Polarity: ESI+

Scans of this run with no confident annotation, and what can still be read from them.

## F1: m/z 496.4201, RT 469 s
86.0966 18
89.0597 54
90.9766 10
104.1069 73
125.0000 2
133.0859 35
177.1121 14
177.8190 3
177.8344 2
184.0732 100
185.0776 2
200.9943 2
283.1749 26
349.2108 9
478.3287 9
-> Small ions: 133.0859 C6H13O3+, 104.1069 C5H14NO+, 89.0597 C4H9O2+, 86.0966 C5H12N+. Possible markers: 133.0859 (polyethylene glycol unit), 104.1069 (choline), 89.0597 (polyethylene glycol unit).

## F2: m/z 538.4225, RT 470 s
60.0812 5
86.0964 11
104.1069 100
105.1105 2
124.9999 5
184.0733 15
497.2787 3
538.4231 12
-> Likely formula C28H60NO6P ([M+H]+, ion C28H61NO6P+).
Peaks: 60.0812 C3H10N+; 86.0964 C5H12N+; 104.1069 C5H14NO+; 124.9999 C2H6O4P+; 184.0733 C5H15NO4P+; 538.4231 precursor

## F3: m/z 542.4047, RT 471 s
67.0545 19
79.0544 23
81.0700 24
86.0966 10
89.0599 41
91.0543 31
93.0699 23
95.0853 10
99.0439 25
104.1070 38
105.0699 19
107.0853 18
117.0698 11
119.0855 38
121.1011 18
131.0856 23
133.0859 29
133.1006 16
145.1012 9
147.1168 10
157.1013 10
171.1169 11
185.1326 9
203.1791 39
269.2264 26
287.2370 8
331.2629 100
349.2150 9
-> The ion is C30H56NO7+.
Peaks: 67.0545 C5H7+; 79.0544 C6H7+; 81.0700 C6H9+; 91.0543 C7H7+; 93.0699 C7H9+; 95.0853 C7H11+; 99.0439 C5H7O2+; 105.0699 C8H9+; 107.0853 C8H11+; 117.0698 C9H9+; 119.0855 C9H11+; 121.1011 C9H13+; 131.0856 C10H11+; 133.1006 C10H13+; 145.1012 C11H13+; 147.1168 C11H15+; 157.1013 C12H13+; 171.1169 C13H15+; 185.1326 C14H17+; 203.1791 C15H23+; 269.2264 C20H29+; 287.2370 C20H31O+

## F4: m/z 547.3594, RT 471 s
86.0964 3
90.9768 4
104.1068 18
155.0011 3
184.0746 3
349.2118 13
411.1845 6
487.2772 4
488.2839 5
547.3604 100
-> Tentative composition C26H54NNaO7P+. The selected precursor is its M+1 isotope peak.

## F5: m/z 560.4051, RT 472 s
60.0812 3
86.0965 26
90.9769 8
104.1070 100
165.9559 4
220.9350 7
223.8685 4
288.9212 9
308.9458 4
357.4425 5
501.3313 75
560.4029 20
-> Probably LPC O-20:0, C28H60NO6P, as [M+Na]+.
Peaks: 86.0965 C5H12N+; 104.1070 C5H14NO+; 501.3313 C25H51NaO6P+; 560.4029 precursor

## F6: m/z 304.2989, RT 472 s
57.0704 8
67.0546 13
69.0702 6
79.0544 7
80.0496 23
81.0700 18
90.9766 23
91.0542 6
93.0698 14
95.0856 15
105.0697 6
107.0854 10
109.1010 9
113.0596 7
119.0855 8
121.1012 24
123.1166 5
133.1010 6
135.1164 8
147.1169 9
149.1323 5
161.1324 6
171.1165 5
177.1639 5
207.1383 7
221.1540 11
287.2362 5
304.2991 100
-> Tentative composition C21H38N+. This scan alone may not settle the call.
Candidates for C21H38N [M]+, with the chance of each: Benzododecinium, CCCCCCCCCCCC[N+](C)(C)Cc1ccccc1: 0.32; Cetylpyridinium, CCCCCCCCCCCCCCCC[n+]1ccccc1: 0.07; something else: 0.61
Peaks: 57.0704 C4H9+; 67.0546 C5H7+; 69.0702 C5H9+; 79.0544 C6H7+; 80.0496 C5H6N+; 81.0700 C6H9+; 91.0542 C7H7+; 93.0698 C7H9+; 95.0856 C7H11+; 105.0697 C8H9+; 107.0854 C8H11+; 109.1010 C8H13+; 119.0855 C9H11+; 121.1012 C9H13+; 123.1166 C9H15+; 133.1010 C10H13+; 135.1164 C10H15+; 147.1169 C11H15+; 149.1323 C11H17+; 161.1324 C12H17+; 177.1639 C13H21+; 304.2991 precursor

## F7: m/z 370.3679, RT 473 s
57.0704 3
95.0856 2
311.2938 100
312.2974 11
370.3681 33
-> [M]+ of C23H48NO2; probably Choline stearate, CCCCCCCCCCCCCCCCCC(=O)OCC[N+](C)(C)C or a near isomer.
Candidates for C23H48NO2 [M]+, with the chance of each: Choline stearate, CCCCCCCCCCCCCCCCCC(=O)OCC[N+](C)(C)C: 0.79; something else: 0.21
Peaks: 311.2938 C20H39O2+; 370.3681 precursor

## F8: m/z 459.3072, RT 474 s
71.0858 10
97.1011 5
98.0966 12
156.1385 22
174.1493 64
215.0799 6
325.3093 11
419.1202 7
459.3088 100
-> The ion is C26H44NaO5+. This ion alone may not settle the call.

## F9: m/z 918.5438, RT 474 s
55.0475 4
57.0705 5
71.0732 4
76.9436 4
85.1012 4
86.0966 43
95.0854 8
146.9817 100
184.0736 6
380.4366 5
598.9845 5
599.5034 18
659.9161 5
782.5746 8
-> Small ions: 95.0854 C7H11+, 86.0966 C5H12N+, 57.0705 C4H9+.

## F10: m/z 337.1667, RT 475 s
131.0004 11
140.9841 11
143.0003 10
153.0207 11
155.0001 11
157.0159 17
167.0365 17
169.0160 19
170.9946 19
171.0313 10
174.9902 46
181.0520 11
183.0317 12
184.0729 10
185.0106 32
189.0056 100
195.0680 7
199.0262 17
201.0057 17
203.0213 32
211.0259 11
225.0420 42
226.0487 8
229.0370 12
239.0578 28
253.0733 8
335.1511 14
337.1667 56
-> Likely metal adduct ion.

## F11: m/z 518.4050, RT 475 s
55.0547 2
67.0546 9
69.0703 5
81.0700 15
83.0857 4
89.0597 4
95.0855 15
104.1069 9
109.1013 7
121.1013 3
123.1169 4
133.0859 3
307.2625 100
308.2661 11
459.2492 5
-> Likely formula C28H52O7 ([M+NH4]+, ion C28H56NO7+). Some main peaks are unassigned, so the spectrum may be mixed.

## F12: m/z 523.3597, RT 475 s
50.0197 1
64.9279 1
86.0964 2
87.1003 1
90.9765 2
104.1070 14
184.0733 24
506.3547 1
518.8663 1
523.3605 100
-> Small ions: 104.1070 C5H14NO+, 86.0964 C5H12N+. Possible markers: 104.1070 (choline).

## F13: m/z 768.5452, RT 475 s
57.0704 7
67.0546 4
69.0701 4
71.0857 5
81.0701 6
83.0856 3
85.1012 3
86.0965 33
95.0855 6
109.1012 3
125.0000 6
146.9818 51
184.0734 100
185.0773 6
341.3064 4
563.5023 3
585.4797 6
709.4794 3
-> Small ions: 95.0855 C7H11+, 86.0965 C5H12N+, 81.0701 C6H9+, 71.0857 C5H11+, 57.0704 C4H9+.

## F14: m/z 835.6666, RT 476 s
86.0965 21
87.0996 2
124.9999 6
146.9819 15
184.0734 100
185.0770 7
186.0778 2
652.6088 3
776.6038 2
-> Tentative composition C47H93N2NaO6P+.
Peaks: 86.0965 C5H12N+; 146.9819 C2H5NaO4P+

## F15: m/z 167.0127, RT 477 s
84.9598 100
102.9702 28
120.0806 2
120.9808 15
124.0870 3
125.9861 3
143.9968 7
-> Likely inorganic or metal-containing ion.
